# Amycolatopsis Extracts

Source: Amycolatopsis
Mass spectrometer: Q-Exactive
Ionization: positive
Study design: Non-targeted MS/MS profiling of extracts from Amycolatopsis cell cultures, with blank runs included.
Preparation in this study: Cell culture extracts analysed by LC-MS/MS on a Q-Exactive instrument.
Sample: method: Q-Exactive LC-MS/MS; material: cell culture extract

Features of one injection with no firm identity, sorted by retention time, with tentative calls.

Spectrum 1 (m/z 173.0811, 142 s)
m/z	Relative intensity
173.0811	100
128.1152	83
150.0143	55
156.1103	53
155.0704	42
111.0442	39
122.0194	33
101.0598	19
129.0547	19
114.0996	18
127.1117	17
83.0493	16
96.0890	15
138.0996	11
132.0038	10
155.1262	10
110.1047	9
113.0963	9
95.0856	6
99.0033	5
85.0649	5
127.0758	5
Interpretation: Ion formula probably C8H13O4+. Possibly formed in the source. Much of the strong signal is not assigned to this ion.

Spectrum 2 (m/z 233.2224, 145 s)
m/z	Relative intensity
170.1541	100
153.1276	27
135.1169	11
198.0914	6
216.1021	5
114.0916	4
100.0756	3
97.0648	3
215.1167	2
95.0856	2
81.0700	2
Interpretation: Candidate ion formulas, none certain: C12H29N2O2+, score 0.09.

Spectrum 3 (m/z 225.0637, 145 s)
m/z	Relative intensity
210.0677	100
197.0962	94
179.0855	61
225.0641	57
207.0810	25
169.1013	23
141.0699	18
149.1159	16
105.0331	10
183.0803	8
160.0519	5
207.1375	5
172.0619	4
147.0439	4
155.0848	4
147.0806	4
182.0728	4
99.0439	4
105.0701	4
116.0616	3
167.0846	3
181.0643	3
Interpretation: The ion is C11H10N2NaO2+. This ion alone may not settle the call.

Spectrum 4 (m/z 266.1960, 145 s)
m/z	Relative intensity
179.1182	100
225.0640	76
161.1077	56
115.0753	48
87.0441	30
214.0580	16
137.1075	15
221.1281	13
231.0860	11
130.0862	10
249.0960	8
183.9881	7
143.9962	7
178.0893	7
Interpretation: Small ions: 137.1075 C8H13N2+.

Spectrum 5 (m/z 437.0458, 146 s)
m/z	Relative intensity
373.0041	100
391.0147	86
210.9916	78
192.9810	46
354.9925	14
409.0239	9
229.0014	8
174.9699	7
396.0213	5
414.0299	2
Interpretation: Candidate ion formulas, none certain: C16H18N2NaO7S2+, score 0.12.

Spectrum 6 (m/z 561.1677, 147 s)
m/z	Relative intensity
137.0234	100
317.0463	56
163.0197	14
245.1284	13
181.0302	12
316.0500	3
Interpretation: Candidate ion formulas, none certain: C28H30N2NaO7S+, score 0.08.

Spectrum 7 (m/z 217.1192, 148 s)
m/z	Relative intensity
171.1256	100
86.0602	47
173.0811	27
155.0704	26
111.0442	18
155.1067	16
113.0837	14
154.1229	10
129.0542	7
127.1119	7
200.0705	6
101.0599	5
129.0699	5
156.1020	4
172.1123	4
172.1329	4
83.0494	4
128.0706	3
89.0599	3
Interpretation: Ion formula probably C9H17N2O4+. Confidence 0.58.
Peak assignments: 86.0602 C4H8NO+; 101.0599 C5H9O2+; 111.0442 C6H7O2+; 127.1119 C8H15O+ (CH2N2O3 lost); 129.0542 C6H9O3+ (C3H8N2O lost); 155.0704 C8H11O3+ (CH6N2O lost); 156.1020 C8H14NO2+ (CH3NO2 lost); 173.0811 C8H13O4+ (CH4N2 lost)

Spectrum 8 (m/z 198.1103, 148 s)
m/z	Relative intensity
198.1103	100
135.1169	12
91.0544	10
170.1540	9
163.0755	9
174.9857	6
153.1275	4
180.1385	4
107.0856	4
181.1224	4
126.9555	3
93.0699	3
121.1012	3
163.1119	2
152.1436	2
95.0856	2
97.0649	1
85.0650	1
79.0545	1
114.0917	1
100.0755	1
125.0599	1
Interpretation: Unassigned.

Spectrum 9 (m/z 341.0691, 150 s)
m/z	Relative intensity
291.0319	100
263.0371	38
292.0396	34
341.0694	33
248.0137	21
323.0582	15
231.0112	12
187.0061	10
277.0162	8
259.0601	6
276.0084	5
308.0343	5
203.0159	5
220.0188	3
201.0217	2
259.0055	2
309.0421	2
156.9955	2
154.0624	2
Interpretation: Losses from the precursor: H2O to 323.0582. Candidate ion formulas, none certain: C15H17O7S+, score 0.83. Under C15H17O7S+: main product ions: 323.0582 C15H15O6S+, 291.0319 C14H11O5S+, 277.0162 C13H9O5S+, 263.0371 C13H11O4S+, 259.0601 C14H11O5+, 231.0112 C12H7O3S+, 203.0159 C11H7O2S+, 187.0061 C7H7O4S+.

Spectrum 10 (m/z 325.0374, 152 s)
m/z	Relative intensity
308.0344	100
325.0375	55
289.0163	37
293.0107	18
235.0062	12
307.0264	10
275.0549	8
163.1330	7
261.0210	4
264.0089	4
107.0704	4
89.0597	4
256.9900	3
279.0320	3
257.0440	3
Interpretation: Losses from the precursor: CH4O to 293.0107, 2 H2O to 289.0163. Candidate ion formulas, none certain: C14H13O7S+, score 0.81. Top candidate: [M+H]+ of C14H12O7S. Under C14H13O7S+: main product ions: 307.0264 C14H11O6S+, 293.0107 C13H9O6S+, 289.0163 C14H9O5S+, 275.0549 C14H11O6+, 261.0210 C13H9O4S+, 235.0062 C11H7O4S+.

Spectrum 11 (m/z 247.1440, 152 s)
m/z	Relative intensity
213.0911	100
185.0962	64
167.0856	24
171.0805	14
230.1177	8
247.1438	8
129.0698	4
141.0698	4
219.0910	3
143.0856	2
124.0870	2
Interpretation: The ion is C14H19N2O2+. This ion alone may not settle the call. Confidence 0.96.
Peak assignments: 167.0856 C13H11+ (CH8N2O2 lost); 171.0805 C12H11O+ (C2H8N2O lost); 185.0962 C13H13O+ (CH6N2O lost); 230.1177 C14H16NO2+ (NH3 lost); 247.1438 precursor

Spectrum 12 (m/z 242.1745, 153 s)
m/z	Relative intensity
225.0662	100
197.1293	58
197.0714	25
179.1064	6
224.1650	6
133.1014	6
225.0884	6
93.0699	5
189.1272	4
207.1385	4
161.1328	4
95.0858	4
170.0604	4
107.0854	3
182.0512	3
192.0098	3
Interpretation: Small ions: 93.0699 C7H9+.

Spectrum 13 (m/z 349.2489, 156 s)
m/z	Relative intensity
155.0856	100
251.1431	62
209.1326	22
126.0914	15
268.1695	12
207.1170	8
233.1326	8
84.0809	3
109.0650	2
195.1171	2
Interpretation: Small ions: 155.0856 C12H11+. Candidate ion formulas, none certain: C20H33N2O3+, score 0.12.

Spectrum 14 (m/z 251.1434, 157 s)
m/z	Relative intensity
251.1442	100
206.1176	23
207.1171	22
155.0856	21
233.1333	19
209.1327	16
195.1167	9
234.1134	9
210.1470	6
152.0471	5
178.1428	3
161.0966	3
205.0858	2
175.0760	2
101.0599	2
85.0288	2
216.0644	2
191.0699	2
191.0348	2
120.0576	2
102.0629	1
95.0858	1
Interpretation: Ion formula probably C18H19O+. This ion alone may not settle the call. Confidence 0.66.
Peak assignments: 95.0858 C7H11+; 155.0856 C12H11+ (C6H8O lost); 161.0966 C11H13O+ (C7H6 lost); 195.1167 C15H15+ (C3H4O lost); 207.1171 C16H15+ (C2H4O lost); 209.1327 C16H17+ (C2H2O lost); 233.1333 C18H17+ (H2O lost); 251.1442 precursor

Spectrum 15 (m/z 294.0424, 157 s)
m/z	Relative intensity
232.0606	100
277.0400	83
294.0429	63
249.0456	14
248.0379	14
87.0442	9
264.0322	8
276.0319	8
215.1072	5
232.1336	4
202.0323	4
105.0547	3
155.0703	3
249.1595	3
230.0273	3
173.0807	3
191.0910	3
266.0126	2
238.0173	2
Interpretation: Losses from the precursor: CH2O2 to 248.0379. Candidate ion formulas, none certain: C13H12NO5S+, score 0.82. Top candidate: [M+H]+ of C13H11NO5S. Under C13H12NO5S+: assigned ions: 276.0319 C13H10NO4S+, 264.0322 C12H10NO4S+, 248.0379 C12H10NO3S+, 232.0606 C12H10NO4+, 87.0442 C4H7O2+.

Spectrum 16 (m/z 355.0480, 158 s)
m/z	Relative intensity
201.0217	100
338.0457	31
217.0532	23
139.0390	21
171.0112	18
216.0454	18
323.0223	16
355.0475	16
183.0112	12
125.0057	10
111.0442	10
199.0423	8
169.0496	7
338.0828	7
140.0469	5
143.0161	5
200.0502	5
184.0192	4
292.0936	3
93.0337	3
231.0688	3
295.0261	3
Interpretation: Losses from the precursor: CH4O to 323.0223. Candidate ion formulas, none certain: C15H15O8S+, score 0.55. Top candidate: [M+H]+ of C15H14O8S. Under C15H15O8S+: main product ions: 323.0223 C14H11O7S+, 201.0217 C8H9O4S+, 199.0423 C9H11O3S+, 183.0112 C8H7O3S+, 171.0112 C7H7O3S+, 169.0496 C8H9O4+, 143.0161 C6H7O2S+, 139.0390 C7H7O3+, 125.0057 C6H5OS+, 111.0442 C6H7O2+.

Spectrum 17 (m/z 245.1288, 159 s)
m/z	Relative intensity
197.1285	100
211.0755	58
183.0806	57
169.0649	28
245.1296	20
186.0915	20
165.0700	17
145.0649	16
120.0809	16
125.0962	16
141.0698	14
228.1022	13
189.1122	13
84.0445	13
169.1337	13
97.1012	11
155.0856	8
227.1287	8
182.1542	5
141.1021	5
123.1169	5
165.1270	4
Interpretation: The ion is C14H17N2O2+. Confidence 0.90.
Candidates for C14H16N2O2 [M+H]+, with the chance of each: Cc1ccc(C)c(C=CC(N)=O)c1C=CC(N)=O (0.06); Cc1ccc(C=CC(N)=O)c(C)c1C=CC(N)=O (0.05); Cc1ccc(C=CC(N)=O)c(C=CC(N)=O)c1C (0.05); 2-[1,2-diamino-2-(2-hydroxyphenyl)ethyl]phenol, NC(c1ccccc1O)C(N)c1ccccc1O (0.04); something else (0.80)
Peak assignments: 84.0445 C4H6NO+; 97.1012 C7H13+; 120.0809 C8H10N+; 125.0962 C8H13O+; 141.0698 C11H9+; 141.1021 C7H13N2O+; 145.0649 C10H9O+; 155.0856 C12H11+ (C2H6N2O2 lost); 165.0700 C13H9+ (CH8N2O2 lost); 169.0649 C12H9O+ (C2H8N2O lost); 183.0806 C13H11O+ (CH6N2O lost); 186.0915 C12H12NO+ (C2H5NO lost); 228.1022 C14H14NO2+ (NH3 lost); 245.1296 precursor

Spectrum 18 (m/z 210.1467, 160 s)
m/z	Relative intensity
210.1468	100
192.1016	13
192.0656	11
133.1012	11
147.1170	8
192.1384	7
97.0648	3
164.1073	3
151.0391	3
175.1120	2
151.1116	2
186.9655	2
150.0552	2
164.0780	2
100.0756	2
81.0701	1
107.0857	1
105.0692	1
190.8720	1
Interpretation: No annotation.

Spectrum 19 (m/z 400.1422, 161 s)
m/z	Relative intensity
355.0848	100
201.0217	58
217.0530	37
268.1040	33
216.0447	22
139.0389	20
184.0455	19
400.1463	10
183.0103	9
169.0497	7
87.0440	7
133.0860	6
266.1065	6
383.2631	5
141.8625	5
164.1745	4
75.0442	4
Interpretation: Losses from the precursor: C2H7N to 355.0848. Small ions: 87.0440 C4H7O2+.

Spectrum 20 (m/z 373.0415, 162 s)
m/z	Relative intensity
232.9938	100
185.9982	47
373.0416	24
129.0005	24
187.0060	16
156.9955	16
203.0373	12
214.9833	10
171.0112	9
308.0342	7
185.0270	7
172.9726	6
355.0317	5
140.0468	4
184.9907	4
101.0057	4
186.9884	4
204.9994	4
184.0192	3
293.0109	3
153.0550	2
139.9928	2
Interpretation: Candidate ion formulas, none certain: C15H17O7S2+, score 0.11.

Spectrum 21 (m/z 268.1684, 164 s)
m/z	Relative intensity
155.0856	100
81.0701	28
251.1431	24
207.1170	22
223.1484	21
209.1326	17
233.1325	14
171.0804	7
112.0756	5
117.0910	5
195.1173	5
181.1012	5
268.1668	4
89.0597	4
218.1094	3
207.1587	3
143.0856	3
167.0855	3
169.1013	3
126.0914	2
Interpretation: Ion formula probably C18H22NO+. Confidence 0.77.
Peak assignments: 81.0701 C6H9+; 112.0756 C6H10NO+; 155.0856 C12H11+; 171.0804 C12H11O+ (C6H11N lost); 181.1012 C14H13+ (C4H9NO lost); 195.1173 C15H15+ (C3H7NO lost); 207.1170 C16H15+ (C2H7NO lost); 209.1326 C16H17+ (C2H5NO lost); 223.1484 C17H19+ (CH3NO lost); 233.1325 C18H17+ (H2O + NH3 lost); 251.1431 C18H19O+ (NH3 lost); 268.1668 precursor

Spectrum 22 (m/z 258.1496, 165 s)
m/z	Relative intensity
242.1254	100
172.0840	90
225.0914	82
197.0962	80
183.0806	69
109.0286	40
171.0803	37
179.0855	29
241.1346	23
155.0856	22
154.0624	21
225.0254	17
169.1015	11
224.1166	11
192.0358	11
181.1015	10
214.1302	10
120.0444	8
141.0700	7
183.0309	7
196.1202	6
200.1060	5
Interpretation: Ion formula probably C16H20NO2+. A better scan would help confirm this. Much of the strong signal is not assigned to this ion.
